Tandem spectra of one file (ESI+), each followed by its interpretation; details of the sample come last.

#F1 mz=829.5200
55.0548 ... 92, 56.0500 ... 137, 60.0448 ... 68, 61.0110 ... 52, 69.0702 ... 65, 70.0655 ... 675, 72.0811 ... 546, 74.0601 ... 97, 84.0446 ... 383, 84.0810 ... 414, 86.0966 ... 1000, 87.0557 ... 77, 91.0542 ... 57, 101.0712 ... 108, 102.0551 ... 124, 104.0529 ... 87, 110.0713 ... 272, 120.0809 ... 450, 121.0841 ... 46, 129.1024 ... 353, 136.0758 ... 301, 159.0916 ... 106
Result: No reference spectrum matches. No formula scored well. Fragments with one fitting formula: 159.0916 C10H11N2+, 136.0758 C8H10NO+, 129.1024 C6H13N2O+, 120.0809 C8H10N+, 110.0713 C5H8N3+, 102.0551 C4H8NO2+, 101.0712 C4H9N2O+, 91.0542 C7H7+, 87.0557 C3H7N2O+, 86.0966 C5H12N+, 84.0810 C5H10N+, 84.0446 C4H6NO+, 74.0601 C3H8NO+, 72.0811 C4H10N+, 70.0655 C4H8N+, 69.0702 C5H9+, 60.0448 C2H6NO+, 56.0500 C3H6N+, 55.0548 C4H7+. RT 325 s.

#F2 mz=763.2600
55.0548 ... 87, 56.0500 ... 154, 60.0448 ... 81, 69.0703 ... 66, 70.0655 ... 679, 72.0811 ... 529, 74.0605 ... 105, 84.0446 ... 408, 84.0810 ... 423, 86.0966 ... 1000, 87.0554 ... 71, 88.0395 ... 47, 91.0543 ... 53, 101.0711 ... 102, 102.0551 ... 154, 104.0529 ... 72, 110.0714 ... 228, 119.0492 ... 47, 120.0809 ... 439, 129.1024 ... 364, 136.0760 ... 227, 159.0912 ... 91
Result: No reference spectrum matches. No formula scored well. Fragments with one fitting formula: 159.0912 C10H11N2+, 136.0760 C8H10NO+, 129.1024 C6H13N2O+, 120.0809 C8H10N+, 110.0714 C5H8N3+, 102.0551 C4H8NO2+, 101.0711 C4H9N2O+, 91.0543 C7H7+, 87.0554 C3H7N2O+, 86.0966 C5H12N+, 84.0810 C5H10N+, 84.0446 C4H6NO+, 74.0605 C3H8NO+, 72.0811 C4H10N+, 70.0655 C4H8N+, 69.0703 C5H9+, 60.0448 C2H6NO+, 56.0500 C3H6N+, 55.0548 C4H7+. RT 325 s.

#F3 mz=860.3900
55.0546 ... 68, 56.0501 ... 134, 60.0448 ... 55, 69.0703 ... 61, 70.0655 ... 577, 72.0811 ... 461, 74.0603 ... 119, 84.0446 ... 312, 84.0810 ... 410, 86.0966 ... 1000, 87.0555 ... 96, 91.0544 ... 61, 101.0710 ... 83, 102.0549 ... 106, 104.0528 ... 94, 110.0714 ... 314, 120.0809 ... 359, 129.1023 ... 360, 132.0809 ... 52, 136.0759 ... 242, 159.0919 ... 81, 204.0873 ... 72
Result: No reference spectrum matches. No formula scored well. Fragments with one fitting formula: 159.0919 C10H11N2+, 136.0759 C8H10NO+, 132.0809 C9H10N+, 129.1023 C6H13N2O+, 120.0809 C8H10N+, 110.0714 C5H8N3+, 102.0549 C4H8NO2+, 101.0710 C4H9N2O+, 91.0544 C7H7+, 87.0555 C3H7N2O+, 86.0966 C5H12N+, 84.0810 C5H10N+, 84.0446 C4H6NO+, 74.0603 C3H8NO+, 72.0811 C4H10N+, 70.0655 C4H8N+, 69.0703 C5H9+, 60.0448 C2H6NO+, 56.0501 C3H6N+, 55.0546 C4H7+. RT 331 s.

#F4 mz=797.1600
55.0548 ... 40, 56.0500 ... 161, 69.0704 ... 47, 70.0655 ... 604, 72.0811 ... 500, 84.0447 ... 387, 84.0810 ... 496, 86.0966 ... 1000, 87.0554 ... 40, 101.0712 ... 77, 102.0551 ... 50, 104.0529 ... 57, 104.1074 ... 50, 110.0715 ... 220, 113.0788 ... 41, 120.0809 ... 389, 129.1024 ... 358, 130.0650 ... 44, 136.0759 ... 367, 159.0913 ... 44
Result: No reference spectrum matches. No formula scored well. Fragments with one fitting formula: 136.0759 C8H10NO+, 129.1024 C6H13N2O+, 120.0809 C8H10N+, 110.0715 C5H8N3+, 104.1074 C5H14NO+, 102.0551 C4H8NO2+, 101.0712 C4H9N2O+, 86.0966 C5H12N+, 84.0810 C5H10N+, 84.0447 C4H6NO+, 72.0811 C4H10N+, 70.0655 C4H8N+, 56.0500 C3H6N+. RT 365 s.

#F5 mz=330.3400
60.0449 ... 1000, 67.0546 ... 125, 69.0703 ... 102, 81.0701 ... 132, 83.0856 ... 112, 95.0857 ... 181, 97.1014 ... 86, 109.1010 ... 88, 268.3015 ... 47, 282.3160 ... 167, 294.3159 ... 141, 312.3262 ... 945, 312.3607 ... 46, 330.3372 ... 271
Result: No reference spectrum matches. No formula scored well. Fragments with one fitting formula: 109.1010 C8H13+, 97.1014 C7H13+, 95.0857 C7H11+, 83.0856 C6H11+, 81.0701 C6H9+, 69.0703 C5H9+, 67.0546 C5H7+, 60.0449 C2H6NO+. RT 392 s.

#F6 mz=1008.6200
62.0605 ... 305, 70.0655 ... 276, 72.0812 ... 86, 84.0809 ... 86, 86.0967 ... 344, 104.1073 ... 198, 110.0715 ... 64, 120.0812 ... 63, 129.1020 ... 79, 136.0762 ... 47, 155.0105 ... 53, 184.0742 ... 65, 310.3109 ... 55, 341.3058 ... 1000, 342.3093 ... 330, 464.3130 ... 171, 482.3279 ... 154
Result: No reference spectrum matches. No formula scored well. Fragments with one fitting formula: 120.0812 C8H10N+, 110.0715 C5H8N3+, 104.1073 C5H14NO+, 86.0967 C5H12N+, 84.0809 C5H10N+, 72.0812 C4H10N+, 70.0655 C4H8N+, 62.0605 C2H8NO+. RT 407 s.

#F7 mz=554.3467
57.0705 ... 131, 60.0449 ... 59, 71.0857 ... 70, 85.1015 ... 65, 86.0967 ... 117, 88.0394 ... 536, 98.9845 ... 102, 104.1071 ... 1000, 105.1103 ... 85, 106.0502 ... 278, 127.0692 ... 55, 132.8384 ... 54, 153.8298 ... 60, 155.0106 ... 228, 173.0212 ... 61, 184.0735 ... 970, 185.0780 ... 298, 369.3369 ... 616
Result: Tentatively the lipid LPS 20:0 (C26H52NO9P, [M+H]+). Estimated probability 0.65. RT 449 s.
Fragment ions: 57.0705: C4H9+; 60.0449: C2H6NO+; 71.0857: C5H11+; 85.1015: C6H13+; 86.0967: C5H12N+; 88.0394: C3H6NO2+; 98.9845: H4O4P+; 104.1071: C5H14NO+; 106.0502: C3H8NO3+; 155.0106: C3H8O5P+; 173.0212: C3H10O6P+; 184.0735: C5H15NO4P+; 369.3369: C23H45O3+

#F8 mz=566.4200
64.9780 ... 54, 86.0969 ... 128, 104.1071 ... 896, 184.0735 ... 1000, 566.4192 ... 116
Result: Likely the lipid LPC 21:0 (C29H60NO7P, [M+H]+). Estimated probability 0.86. RT 469 s.
Fragment ions: 86.0969: C5H12N+; 104.1071: C5H14NO+; 184.0735: C5H15NO4P+; 566.4192: C29H61NO7P+ (precursor)

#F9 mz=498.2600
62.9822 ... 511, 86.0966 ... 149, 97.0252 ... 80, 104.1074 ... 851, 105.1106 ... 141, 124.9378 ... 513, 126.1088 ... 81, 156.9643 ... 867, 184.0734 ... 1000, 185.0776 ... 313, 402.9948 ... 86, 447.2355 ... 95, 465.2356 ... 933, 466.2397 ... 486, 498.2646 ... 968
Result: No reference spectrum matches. No formula scored well. Fragments with one fitting formula: 104.1074 C5H14NO+, 86.0966 C5H12N+. RT 485 s.

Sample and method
Source: Mus musculus
MS platform: Q Exactive
Extract: methanol-water (1:1)
Method: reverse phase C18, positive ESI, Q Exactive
Material: colon
Study: ABX 3D Mouse Plates 1-16
